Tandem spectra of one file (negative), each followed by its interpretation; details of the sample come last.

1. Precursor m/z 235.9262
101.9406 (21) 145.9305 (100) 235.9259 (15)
Likely inorganic or metal-containing ion. A better scan would help confirm this. Estimated probability 0.78. Energy setting: 10.

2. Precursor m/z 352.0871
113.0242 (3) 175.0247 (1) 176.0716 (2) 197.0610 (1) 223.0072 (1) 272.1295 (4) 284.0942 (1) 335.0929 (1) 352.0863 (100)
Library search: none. Formula candidates: C16H18NO6S-, score 0.75. The first would be C16H19NO6S as [M-H]-. Assuming C16H18NO6S-: fragments: 272.1295 C16H18NO3-, 223.0072 C10H7O4S-, 197.0610 C13H9O2-, 176.0716 C10H10NO2-, 175.0247 C6H7O6-, 113.0242 C5H5O3-. Losses from the precursor: SO3 to 272.1295. Energy setting: 15.

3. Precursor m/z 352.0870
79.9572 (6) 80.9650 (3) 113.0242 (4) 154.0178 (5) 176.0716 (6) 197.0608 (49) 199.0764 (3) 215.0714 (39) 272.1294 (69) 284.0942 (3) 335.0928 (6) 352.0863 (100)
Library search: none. Formula candidates: C16H18NO6S-, score 0.66. The first would be C16H19NO6S as [M-H]-. Assuming C16H18NO6S-: main product ions: 272.1294 C16H18NO3-, 215.0714 C13H11O3-, 199.0764 C13H11O2-, 197.0608 C13H9O2-, 176.0716 C10H10NO2-, 154.0178 C3H8NO4S-, 113.0242 C5H5O3-, 80.9650 HO3S-. Losses from the precursor: SO3 to 272.1294. Energy setting: 25.

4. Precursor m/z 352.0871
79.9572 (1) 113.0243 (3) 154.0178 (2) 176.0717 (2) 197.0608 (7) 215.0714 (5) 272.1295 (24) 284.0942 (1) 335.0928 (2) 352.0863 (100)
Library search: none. Formula candidates: C16H18NO6S-, score 0.77. The first would be C16H19NO6S as [M-H]-. Assuming C16H18NO6S-: main product ions: 272.1295 C16H18NO3-, 215.0714 C13H11O3-, 197.0608 C13H9O2-, 176.0717 C10H10NO2-, 154.0178 C3H8NO4S-, 113.0243 C5H5O3-. Losses from the precursor: SO3 to 272.1295. Energy setting: 20.

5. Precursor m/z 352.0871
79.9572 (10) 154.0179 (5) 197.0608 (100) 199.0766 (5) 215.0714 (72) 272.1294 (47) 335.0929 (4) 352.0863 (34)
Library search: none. Formula candidates: C16H18NO6S-, score 0.80. The first would be C16H19NO6S as [M-H]-. Assuming C16H18NO6S-: fragments: 272.1294 C16H18NO3-, 215.0714 C13H11O3-, 199.0766 C13H11O2-, 197.0608 C13H9O2-, 154.0179 C3H8NO4S-. Losses from the precursor: SO3 to 272.1294. Energy setting: 30.

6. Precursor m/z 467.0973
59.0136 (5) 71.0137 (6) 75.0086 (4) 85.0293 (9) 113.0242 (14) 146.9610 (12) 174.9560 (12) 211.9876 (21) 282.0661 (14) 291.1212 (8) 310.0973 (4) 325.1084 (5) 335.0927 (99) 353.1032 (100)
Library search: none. Formula: undetermined. Low-mass fragments fit 113.0242 C5H5O3-, 85.0293 C4H5O2-, 71.0137 C3H3O2-. Energy setting: 40.

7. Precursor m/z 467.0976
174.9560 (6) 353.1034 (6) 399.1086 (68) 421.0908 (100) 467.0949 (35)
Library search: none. Formula candidates: C16H23N2O12S-, score 0.21. Losses from the precursor: CH2O2 to 421.0908. Energy setting: 10.

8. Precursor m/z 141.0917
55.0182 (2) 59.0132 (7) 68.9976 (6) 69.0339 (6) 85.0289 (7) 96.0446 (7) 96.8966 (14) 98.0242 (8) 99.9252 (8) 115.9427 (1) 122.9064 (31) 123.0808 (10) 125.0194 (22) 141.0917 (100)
C8H13O2-; most likely C8H14O2 as [M-H]-. No structure assigned. Energy setting: 30.

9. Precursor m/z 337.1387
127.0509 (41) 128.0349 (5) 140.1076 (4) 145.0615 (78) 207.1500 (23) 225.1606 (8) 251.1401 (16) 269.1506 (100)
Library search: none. Formula candidates: C16H21N2O6-, score 0.16. Low-mass fragments fit 145.0615 C5H9N2O3-, 127.0509 C5H7N2O2-. Energy setting: 30.

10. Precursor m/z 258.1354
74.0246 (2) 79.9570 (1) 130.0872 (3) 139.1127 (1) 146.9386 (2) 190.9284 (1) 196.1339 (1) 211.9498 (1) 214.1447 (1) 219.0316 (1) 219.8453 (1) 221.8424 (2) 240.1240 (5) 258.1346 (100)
Likely 10-(carboxymethylamino)-10-oxodecanoic acid, O=C(O)CCCCCCCCC(=O)NCC(=O)O (C12H21NO5, [M-H]-). Likely class: Carboxylic acids and derivatives. Estimated probability 0.72. Energy setting: 15.
Assigned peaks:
  m/z 258.1346 C12H20NO5- precursor
  m/z 240.1240 C12H18NO4-
  m/z 214.1447 C11H20NO3-
  m/z 196.1339 C11H18NO2-
  m/z 139.1127 C9H15O-
  m/z 130.0872 C6H12NO2-
  m/z 74.0246 C2H4NO2- glycinate
Possible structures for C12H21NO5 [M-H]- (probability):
  0.72 10-(carboxymethylamino)-10-oxodecanoic acid, O=C(O)CCCCCCCCC(=O)NCC(=O)O
  0.28 something else

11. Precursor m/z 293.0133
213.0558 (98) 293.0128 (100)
C13H9O6S-; most likely C13H10O6S as [M-H]-. No structure assigned. Estimated probability 0.90. Energy setting: 15.
Assigned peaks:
  m/z 293.0128 C13H9O6S- precursor
  m/z 213.0558 C13H9O3-

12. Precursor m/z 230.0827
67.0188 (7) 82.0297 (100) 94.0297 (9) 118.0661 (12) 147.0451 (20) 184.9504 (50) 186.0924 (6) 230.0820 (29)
C13H12NO3-; most likely C13H13NO3 as [M-H]-. No structure assigned. Estimated probability 0.86. Energy setting: 20.
Assigned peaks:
  m/z 230.0820 C13H12NO3- precursor
  m/z 186.0924 C12H12NO-
  m/z 147.0451 C9H7O2-
  m/z 118.0661 C8H8N-
  m/z 94.0297 C5H4NO-
  m/z 82.0297 C4H4NO-
  m/z 67.0188 C4H3O-

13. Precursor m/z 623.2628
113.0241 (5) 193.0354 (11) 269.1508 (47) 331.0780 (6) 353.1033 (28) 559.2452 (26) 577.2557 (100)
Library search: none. Formula candidates: C33H39N2O10-, score 0.18. Losses from the precursor: CH2O2 to 577.2557, CH2O2 + H2O to 559.2452. Energy setting: 25.

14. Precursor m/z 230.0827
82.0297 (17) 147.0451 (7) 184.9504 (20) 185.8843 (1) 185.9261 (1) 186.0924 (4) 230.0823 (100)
Composition C13H12NO3-; not identified further. Estimated probability 0.94. Energy setting: 10.
Assigned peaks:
  m/z 230.0823 C13H12NO3- precursor
  m/z 186.0924 C12H12NO-
  m/z 147.0451 C9H7O2-
  m/z 82.0297 C4H4NO-

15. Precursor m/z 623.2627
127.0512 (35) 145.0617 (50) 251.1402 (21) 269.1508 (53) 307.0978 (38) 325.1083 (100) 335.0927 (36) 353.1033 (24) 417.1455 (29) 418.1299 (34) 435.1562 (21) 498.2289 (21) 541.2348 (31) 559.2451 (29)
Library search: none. Formula candidates: C33H39N2O10-, score 0.16. Losses from the precursor: CH2O2 + H2O to 559.2451. Energy setting: 40.

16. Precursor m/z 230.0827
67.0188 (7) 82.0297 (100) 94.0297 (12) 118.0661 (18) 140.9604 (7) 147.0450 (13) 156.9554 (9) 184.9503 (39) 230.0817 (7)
C13H12NO3-; most likely C13H13NO3 as [M-H]-. No structure assigned. Estimated probability 0.86. Energy setting: 25.
Assigned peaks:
  m/z 230.0817 C13H12NO3- precursor
  m/z 147.0450 C9H7O2-
  m/z 118.0661 C8H8N-
  m/z 94.0297 C5H4NO-
  m/z 82.0297 C4H4NO-
  m/z 67.0188 C4H3O-

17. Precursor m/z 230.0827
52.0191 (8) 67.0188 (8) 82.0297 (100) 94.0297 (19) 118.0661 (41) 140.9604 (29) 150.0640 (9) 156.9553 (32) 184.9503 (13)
C13H12NO3-; most likely C13H13NO3 as [M-H]-. No structure assigned. Estimated probability 0.84. Energy setting: 40.
Assigned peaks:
  m/z 118.0661 C8H8N-
  m/z 94.0297 C5H4NO-
  m/z 82.0297 C4H4NO-
  m/z 67.0188 C4H3O-
  m/z 52.0191 C3H2N-

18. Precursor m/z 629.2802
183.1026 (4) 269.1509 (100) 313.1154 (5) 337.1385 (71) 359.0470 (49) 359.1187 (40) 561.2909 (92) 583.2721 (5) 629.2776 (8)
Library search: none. Formula candidates: C25H45N2O16-, score 0.39. Energy setting: 15.

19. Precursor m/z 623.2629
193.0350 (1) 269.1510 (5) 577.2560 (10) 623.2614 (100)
Best ion formula, uncertain: C33H39N2O10-. Estimated probability 0.67. Energy setting: 10.
Assigned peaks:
  m/z 623.2614 C33H39N2O10- precursor
  m/z 577.2560 C32H37N2O8-
  m/z 269.1510 C13H21N2O4-
  m/z 193.0350 C6H9O7-

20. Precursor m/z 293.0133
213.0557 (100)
C13H9O6S-; most likely C13H10O6S as [M-H]-. No structure assigned. Estimated probability 0.71. Energy setting: 30.
Assigned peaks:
  m/z 213.0557 C13H9O3-

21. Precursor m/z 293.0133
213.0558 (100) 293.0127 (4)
C13H9O6S-; most likely C13H10O6S as [M-H]-. No structure assigned. Estimated probability 0.71. Energy setting: 25.
Assigned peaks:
  m/z 293.0127 C13H9O6S- precursor
  m/z 213.0558 C13H9O3-

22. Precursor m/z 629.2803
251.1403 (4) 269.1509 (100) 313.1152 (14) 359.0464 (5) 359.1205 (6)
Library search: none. Formula candidates: C25H45N2O16-, score 0.13. Energy setting: 30.

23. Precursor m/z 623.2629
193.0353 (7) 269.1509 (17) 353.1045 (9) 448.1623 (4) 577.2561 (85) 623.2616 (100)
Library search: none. Formula candidates: C33H39N2O10-, score 0.24. Losses from the precursor: CH2O2 to 577.2561. Energy setting: 15.

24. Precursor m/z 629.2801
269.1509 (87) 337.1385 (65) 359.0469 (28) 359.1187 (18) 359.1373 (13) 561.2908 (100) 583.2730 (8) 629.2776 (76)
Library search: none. Formula candidates: C25H45N2O16-, score 0.37. Energy setting: 10.

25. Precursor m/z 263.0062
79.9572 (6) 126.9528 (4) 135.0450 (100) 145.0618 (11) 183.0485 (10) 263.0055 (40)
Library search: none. Formula candidates: C9H11O5S2-, score 0.54. The first would be C9H12O5S2 as [M-H]-. Assuming C9H11O5S2-: assigned ions: 183.0485 C9H11O2S-, 135.0450 C8H7O2-, 126.9528 CH3O3S2-. Losses from the precursor: SO3 to 183.0485. Energy setting: 25.

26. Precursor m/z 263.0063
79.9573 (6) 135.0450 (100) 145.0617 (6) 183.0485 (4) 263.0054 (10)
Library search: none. Formula candidates: C9H11O5S2-, score 0.49. Energy setting: 30.

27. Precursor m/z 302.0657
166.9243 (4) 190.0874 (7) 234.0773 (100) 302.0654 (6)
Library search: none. Formula candidates: C15H12NO6-, score 0.11. Energy setting: 15.

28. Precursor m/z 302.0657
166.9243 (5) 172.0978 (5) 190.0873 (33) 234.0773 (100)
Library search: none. Formula candidates: C15H12NO6-, score 0.25. Energy setting: 20.

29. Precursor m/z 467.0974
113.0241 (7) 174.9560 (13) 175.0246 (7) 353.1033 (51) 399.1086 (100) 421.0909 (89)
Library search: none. Formula: undetermined. Losses from the precursor: CH2O2 to 421.0909. Low-mass fragments fit 113.0241 C5H5O3-. Energy setting: 15.

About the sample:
Organism listed for the study: Homo sapiens
Title: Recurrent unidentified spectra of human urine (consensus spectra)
